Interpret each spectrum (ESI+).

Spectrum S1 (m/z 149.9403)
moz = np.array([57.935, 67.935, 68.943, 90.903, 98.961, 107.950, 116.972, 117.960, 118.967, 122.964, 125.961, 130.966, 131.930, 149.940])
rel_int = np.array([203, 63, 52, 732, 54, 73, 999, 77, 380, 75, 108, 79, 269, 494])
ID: Reads as inorganic or metal-containing ion. tR 6.1 min.

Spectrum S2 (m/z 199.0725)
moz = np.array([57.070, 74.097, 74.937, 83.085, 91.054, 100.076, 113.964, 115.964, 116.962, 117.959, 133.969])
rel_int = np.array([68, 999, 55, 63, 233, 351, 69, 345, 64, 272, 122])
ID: Tentative composition C11H12NaO2+. Another ion of the same compound would help confirm this. Some main peaks are unassigned, so the spectrum may be mixed. tR 10.6 min.

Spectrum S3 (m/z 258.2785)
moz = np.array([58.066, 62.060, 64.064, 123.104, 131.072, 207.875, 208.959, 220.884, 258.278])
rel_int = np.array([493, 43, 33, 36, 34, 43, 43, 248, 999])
ann = ["C3H8N+", "C2H8NO+", "", "", "", "", "", "", "C16H36NO+ (precursor)"]
ID: Tentative composition C16H36NO+. tR 13.9 min.

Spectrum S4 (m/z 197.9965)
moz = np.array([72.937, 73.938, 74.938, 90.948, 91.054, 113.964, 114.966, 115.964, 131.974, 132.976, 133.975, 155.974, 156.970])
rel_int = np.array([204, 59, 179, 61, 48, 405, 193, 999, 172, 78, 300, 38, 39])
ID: Reads as inorganic or metal-containing ion. tR 14.1 min.

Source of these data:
Mass spectrometer: Q Exactive
Study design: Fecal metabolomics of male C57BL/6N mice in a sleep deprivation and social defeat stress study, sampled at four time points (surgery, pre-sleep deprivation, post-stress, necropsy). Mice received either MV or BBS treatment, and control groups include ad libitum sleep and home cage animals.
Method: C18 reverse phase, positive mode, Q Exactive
Run type: blank
Title: ONR Primary - Stool
Tags: sleep, GNPS, ONR, Stool, Metabolomics
